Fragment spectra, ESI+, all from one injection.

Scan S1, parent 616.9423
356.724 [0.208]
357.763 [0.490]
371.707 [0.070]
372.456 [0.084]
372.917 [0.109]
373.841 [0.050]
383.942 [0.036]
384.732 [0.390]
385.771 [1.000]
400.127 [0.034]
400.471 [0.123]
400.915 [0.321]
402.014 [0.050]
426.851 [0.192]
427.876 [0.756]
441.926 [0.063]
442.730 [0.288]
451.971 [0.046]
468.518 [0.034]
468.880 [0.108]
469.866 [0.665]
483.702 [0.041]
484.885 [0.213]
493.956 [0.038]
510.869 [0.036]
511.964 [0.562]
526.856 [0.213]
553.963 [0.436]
Reads as inorganic or metal-containing ion. Confidence 0.65. Retention 3224 s.

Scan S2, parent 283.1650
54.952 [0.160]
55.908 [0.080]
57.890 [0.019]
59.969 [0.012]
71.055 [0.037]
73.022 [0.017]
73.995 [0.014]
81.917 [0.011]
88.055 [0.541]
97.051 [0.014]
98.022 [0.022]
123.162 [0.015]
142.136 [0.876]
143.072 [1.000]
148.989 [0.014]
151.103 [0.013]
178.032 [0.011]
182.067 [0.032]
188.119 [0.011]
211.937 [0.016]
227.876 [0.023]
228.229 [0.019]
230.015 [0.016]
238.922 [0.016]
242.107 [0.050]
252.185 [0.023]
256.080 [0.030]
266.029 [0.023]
Ion formula probably C14H23N2O4+. A better scan would help confirm this. Retention 3224 s.

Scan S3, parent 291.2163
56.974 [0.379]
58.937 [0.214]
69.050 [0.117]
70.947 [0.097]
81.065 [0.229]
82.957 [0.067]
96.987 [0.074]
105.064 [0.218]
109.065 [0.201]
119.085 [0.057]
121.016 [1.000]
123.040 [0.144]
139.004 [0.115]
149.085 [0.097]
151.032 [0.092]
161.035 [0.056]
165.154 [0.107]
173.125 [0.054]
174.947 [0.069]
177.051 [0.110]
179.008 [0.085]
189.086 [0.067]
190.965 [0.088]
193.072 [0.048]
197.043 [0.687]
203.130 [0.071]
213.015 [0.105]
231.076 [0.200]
No confident formula. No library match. Retention 3224 s.

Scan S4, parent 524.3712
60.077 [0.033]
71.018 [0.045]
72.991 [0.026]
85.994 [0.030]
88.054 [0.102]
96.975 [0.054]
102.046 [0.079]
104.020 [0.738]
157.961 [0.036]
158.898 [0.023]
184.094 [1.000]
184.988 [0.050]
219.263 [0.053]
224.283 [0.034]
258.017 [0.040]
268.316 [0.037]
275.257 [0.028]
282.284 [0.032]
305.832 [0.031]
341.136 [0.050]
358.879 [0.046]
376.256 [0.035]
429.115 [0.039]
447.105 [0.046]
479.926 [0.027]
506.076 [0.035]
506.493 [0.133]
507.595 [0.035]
Ion formula probably C26H55NO7P+. Retention 3224 s.

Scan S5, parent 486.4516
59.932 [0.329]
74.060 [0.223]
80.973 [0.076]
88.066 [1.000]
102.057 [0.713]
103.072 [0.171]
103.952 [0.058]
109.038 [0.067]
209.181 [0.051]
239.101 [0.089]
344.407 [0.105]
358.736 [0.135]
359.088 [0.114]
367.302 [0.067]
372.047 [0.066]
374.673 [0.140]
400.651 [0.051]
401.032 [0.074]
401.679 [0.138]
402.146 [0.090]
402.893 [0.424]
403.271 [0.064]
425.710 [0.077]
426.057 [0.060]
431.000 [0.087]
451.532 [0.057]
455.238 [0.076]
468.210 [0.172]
Ion formula probably C29H60NO4+. Some main peaks are unassigned, so the spectrum may be mixed. Retention 3225 s.

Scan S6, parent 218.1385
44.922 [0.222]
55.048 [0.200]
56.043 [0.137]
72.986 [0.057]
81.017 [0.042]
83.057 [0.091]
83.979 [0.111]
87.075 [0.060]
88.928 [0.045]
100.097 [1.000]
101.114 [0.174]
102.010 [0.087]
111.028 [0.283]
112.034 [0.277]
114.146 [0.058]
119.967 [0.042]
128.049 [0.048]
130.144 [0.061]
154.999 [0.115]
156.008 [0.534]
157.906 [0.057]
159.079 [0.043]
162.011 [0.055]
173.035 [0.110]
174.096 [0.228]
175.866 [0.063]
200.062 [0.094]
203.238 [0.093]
Ion formula probably C10H20NO4+. Some main peaks are unassigned, so the spectrum may be mixed. Retention 3225 s.

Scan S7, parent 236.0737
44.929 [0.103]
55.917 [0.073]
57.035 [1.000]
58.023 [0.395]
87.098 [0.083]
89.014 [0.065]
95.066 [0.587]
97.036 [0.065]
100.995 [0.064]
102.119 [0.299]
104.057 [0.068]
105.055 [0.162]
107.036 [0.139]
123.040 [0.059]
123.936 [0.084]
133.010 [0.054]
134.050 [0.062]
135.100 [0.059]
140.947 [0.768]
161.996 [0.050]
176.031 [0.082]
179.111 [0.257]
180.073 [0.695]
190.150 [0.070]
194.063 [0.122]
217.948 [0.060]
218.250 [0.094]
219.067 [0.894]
Ion formula probably C12H14NO2S+. A better scan would help confirm this. Some main peaks are unassigned, so the spectrum may be mixed. Retention 3225 s.

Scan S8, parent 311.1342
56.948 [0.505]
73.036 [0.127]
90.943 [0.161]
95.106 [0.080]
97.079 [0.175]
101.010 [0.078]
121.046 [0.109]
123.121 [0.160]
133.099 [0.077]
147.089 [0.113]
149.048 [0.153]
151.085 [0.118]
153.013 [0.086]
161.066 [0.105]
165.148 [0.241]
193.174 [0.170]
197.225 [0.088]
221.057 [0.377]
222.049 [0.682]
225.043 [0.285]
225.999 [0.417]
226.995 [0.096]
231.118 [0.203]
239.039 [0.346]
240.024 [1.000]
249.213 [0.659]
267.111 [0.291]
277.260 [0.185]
Reads as siloxane background ion. A better scan would help confirm this. Confidence 0.93. Retention 3225 s.

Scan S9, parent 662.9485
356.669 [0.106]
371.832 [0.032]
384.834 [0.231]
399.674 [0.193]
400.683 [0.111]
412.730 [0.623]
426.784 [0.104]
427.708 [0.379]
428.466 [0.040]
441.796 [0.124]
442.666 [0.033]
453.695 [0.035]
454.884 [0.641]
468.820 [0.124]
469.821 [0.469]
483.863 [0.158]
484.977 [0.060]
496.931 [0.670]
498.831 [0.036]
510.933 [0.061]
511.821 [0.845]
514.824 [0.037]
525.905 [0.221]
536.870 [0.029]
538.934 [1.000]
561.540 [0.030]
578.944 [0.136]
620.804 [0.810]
Reads as inorganic or metal-containing ion. Confidence 0.65. Retention 3226 s.

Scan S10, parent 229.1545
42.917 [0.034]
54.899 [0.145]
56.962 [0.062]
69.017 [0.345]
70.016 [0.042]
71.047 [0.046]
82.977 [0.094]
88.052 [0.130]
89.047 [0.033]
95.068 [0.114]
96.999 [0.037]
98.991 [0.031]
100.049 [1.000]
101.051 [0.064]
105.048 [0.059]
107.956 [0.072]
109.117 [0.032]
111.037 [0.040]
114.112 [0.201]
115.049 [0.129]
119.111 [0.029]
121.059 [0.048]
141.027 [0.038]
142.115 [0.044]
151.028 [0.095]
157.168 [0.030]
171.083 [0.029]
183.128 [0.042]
Ion formula probably C11H21N2O3+. A better scan would help confirm this. Retention 3226 s.

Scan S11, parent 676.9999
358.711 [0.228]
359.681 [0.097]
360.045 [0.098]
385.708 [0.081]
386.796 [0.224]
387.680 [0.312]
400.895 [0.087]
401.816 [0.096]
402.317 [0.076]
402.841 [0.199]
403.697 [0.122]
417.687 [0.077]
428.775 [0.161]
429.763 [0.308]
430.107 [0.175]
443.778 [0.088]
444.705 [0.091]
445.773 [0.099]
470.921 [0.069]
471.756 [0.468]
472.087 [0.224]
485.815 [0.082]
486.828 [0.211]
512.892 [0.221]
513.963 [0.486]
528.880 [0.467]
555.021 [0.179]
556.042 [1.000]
Reads as inorganic or metal-containing ion. Confidence 0.65. Retention 3226 s.

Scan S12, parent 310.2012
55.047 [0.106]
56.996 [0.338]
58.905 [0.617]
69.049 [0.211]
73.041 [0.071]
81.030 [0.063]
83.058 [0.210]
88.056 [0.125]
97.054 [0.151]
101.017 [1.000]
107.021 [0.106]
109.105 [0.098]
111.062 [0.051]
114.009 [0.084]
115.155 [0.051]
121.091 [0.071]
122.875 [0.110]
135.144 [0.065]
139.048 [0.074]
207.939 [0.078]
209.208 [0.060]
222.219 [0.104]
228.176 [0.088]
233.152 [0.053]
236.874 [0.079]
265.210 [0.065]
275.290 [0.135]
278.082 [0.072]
Ion formula probably C17H28NO4+. A better scan would help confirm this. Some main peaks are unassigned, so the spectrum may be mixed. Retention 3227 s.

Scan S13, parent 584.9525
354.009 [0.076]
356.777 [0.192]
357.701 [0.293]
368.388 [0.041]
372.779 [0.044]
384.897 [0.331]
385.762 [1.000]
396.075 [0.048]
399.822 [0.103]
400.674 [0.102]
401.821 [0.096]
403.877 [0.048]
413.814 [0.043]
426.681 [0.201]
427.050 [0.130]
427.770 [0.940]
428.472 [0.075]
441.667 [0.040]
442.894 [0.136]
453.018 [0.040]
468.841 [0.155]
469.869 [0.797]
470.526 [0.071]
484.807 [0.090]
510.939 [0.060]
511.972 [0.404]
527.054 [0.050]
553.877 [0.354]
Reads as inorganic or metal-containing ion. Confidence 0.65. Retention 3227 s.

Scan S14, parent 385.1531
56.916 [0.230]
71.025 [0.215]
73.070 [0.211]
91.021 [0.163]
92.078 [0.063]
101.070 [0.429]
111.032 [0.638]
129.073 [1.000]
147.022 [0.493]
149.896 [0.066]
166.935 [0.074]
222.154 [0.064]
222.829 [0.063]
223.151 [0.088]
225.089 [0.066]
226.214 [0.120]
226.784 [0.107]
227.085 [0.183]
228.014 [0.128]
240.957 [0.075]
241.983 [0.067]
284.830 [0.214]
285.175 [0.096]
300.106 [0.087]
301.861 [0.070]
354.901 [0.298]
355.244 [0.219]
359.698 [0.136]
No confident formula. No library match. Retention 3227 s.

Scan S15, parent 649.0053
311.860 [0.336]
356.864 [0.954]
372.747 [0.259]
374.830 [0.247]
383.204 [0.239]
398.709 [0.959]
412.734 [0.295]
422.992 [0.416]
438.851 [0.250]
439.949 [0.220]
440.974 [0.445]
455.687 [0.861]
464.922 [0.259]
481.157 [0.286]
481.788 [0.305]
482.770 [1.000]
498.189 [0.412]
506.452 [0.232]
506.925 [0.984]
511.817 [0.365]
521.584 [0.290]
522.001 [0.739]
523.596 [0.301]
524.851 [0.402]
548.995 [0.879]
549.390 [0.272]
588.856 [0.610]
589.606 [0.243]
Reads as inorganic or metal-containing ion. Confidence 0.65. Retention 3227 s.

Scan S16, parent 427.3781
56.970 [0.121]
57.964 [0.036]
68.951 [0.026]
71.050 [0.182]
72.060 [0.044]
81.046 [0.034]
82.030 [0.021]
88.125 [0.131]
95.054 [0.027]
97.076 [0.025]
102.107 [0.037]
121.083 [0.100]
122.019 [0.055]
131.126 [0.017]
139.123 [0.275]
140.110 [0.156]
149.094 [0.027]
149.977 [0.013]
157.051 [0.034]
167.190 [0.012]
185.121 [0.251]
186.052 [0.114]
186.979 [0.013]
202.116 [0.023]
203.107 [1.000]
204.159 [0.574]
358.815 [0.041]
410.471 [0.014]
Ion formula probably C26H51O4+. Some main peaks are unassigned, so the spectrum may be mixed. Retention 3227 s.

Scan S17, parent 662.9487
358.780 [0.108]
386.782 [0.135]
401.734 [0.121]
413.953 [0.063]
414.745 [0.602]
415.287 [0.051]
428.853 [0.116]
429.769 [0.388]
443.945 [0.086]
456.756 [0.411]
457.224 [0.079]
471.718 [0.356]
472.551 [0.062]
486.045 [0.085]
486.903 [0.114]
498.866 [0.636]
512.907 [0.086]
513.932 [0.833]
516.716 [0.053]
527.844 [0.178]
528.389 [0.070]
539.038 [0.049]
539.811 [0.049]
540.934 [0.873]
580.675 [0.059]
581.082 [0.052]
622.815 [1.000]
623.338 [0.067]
Reads as inorganic or metal-containing ion. Confidence 0.65. Retention 3227 s.

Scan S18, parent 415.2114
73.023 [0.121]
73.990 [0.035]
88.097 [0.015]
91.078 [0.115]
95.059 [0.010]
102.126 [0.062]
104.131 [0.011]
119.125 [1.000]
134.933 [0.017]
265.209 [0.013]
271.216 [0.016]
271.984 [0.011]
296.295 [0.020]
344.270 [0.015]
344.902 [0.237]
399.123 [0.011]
Ion formula probably C24H31O6+. A better scan would help confirm this. Some main peaks are unassigned, so the spectrum may be mixed. Retention 3227 s.

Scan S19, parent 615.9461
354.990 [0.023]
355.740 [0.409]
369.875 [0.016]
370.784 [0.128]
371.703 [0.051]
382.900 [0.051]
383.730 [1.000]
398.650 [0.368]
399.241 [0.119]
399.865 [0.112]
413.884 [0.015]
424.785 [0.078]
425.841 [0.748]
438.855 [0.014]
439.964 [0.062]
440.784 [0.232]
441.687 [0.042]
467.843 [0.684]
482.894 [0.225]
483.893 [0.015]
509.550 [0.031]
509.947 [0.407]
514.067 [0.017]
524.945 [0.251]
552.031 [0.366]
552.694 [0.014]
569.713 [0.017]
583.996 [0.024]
Reads as inorganic or metal-containing ion. Confidence 0.65. Retention 3227 s.

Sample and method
Source: Homo sapiens
Mass spectrometer: Orbitrap Eclipse
Sample: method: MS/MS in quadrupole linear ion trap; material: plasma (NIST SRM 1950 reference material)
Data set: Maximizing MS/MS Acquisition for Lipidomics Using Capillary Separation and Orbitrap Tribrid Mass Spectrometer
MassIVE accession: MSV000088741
